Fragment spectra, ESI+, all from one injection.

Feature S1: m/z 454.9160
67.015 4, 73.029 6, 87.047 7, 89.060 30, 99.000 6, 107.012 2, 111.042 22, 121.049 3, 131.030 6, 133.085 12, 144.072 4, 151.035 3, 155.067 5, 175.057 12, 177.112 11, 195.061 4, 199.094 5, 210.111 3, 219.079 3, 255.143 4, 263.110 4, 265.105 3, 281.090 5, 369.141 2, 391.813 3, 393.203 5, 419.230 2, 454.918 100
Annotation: No confident formula. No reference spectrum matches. Retention time: 712 s.

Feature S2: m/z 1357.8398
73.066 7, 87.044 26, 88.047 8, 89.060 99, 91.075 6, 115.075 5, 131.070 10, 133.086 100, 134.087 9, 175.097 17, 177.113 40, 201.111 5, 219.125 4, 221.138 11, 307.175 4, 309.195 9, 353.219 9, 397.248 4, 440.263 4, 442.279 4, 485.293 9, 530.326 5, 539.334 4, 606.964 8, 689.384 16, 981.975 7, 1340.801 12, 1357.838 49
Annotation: No confident formula. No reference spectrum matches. Retention time: 716 s.

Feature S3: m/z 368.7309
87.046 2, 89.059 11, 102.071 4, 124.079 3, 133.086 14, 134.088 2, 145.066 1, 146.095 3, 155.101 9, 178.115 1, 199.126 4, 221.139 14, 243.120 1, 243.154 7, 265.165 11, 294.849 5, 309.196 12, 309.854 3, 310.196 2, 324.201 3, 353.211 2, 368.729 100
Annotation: No confident formula. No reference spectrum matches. Retention time: 731 s.

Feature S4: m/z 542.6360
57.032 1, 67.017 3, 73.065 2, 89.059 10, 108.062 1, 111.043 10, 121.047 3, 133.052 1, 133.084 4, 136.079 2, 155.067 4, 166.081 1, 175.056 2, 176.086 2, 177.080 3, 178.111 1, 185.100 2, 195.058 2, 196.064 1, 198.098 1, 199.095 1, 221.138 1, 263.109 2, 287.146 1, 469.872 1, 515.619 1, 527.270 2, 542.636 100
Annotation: No confident formula. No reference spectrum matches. Retention time: 738 s.

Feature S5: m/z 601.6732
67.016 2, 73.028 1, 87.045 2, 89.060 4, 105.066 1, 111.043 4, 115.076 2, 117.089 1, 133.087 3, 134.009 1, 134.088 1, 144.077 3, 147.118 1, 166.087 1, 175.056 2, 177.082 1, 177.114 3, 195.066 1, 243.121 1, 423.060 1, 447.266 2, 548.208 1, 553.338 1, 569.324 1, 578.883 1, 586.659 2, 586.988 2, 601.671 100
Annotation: No confident formula. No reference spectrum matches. Retention time: 753 s.

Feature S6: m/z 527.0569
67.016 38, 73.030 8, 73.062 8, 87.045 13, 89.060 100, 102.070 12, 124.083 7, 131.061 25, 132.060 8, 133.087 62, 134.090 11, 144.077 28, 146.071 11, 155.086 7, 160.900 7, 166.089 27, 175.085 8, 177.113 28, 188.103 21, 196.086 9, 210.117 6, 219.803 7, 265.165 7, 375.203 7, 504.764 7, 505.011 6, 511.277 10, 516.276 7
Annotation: No confident formula. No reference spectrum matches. Retention time: 775 s.

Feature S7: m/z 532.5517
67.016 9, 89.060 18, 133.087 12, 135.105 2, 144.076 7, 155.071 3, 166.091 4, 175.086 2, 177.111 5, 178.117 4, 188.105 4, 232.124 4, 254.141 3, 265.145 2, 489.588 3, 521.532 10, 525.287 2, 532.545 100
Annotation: No confident formula. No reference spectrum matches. Retention time: 775 s.

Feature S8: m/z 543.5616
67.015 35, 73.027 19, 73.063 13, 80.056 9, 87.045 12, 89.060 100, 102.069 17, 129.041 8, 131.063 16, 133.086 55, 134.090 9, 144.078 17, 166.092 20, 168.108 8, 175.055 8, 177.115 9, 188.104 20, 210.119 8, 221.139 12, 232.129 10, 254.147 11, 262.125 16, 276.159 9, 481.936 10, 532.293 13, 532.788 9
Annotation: No confident formula. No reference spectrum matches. Retention time: 780 s.

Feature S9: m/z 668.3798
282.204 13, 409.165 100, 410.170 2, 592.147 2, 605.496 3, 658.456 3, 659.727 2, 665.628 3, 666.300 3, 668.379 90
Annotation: Candidate ion formulas, none certain: C36H55NNaO9+ (61% of fragment height). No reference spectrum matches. Retention time: 800 s.

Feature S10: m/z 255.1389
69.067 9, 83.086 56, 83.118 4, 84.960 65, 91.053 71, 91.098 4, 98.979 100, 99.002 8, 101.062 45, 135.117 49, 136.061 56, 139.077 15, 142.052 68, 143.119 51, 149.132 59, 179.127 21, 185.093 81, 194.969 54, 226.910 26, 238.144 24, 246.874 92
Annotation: No confident formula. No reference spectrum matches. Retention time: 811 s.

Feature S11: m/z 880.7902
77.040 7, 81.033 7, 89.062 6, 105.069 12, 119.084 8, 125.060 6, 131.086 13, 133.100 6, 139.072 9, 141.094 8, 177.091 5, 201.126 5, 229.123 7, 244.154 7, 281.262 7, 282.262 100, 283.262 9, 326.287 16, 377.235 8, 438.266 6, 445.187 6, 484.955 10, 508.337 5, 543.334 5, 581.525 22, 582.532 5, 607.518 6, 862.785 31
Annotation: No confident formula. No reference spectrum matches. Retention time: 827 s.

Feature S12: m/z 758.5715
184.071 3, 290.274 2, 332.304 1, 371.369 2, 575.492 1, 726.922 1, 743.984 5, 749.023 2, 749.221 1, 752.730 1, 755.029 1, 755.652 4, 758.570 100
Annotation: Composition C42H81NO8P+; not identified further. Retention time: 845 s.

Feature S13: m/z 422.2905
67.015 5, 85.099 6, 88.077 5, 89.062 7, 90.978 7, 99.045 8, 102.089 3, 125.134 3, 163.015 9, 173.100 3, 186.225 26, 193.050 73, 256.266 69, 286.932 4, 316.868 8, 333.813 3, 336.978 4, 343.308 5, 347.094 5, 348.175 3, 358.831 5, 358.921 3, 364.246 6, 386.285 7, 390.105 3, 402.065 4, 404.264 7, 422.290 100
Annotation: Best ion formula, uncertain: C24H40NO5+. A better scan would help confirm this. Retention time: 848 s.

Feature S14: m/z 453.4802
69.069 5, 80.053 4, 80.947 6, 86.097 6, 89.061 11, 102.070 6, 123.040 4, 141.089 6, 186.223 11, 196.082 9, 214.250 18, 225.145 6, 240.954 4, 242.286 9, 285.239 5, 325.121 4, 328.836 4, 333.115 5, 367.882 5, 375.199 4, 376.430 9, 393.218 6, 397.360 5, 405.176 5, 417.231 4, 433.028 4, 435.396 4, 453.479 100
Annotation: No confident formula. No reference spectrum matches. Retention time: 849 s.

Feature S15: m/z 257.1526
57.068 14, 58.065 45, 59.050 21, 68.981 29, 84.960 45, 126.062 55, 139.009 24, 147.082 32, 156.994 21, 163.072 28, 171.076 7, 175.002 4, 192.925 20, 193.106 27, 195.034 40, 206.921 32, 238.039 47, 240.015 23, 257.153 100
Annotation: No confident formula. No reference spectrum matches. Retention time: 852 s.

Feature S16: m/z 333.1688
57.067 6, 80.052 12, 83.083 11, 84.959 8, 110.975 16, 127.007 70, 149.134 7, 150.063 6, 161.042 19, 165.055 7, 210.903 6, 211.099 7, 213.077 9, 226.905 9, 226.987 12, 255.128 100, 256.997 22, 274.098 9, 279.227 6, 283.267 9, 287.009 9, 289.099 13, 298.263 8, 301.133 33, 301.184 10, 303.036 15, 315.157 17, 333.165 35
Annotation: Losses from the precursor: H2O to 315.157. No confident formula. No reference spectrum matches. Retention time: 861 s.

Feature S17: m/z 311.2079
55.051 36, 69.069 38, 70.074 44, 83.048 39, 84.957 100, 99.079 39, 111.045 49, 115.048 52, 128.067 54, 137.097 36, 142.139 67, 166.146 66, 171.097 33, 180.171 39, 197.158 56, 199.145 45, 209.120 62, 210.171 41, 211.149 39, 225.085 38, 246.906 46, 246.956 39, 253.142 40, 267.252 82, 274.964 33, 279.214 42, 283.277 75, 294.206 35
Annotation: No confident formula. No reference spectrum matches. Retention time: 874 s.

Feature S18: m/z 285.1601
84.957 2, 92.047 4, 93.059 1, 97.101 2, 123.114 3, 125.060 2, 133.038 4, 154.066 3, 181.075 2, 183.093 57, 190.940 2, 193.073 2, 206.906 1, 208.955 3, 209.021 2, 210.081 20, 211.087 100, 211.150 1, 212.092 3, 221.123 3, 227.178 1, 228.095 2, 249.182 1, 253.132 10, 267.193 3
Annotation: Candidate ion formulas, none certain: C17H21N2O2+ (43% of fragment height). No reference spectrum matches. Retention time: 876 s.

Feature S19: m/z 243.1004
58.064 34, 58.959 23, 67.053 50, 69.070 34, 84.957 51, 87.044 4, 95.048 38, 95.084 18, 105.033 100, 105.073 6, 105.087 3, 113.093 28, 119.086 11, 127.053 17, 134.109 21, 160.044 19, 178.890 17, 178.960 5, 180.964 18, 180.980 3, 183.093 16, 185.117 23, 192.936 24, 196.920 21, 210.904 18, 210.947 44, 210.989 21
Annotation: No confident formula. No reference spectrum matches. Retention time: 879 s.

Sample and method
Organism: Mus musculus
Instrument: 6545 Q-TOF LC/MS
Material: bronchoalveolar lavage fluid
Extract: chloroform-methanol-water (1:3:1)
Latitude and longitude as deposited: 40.00 N, 83.02 W
Health: ARDS model
Treatment: sham (no EV treatment)
Project: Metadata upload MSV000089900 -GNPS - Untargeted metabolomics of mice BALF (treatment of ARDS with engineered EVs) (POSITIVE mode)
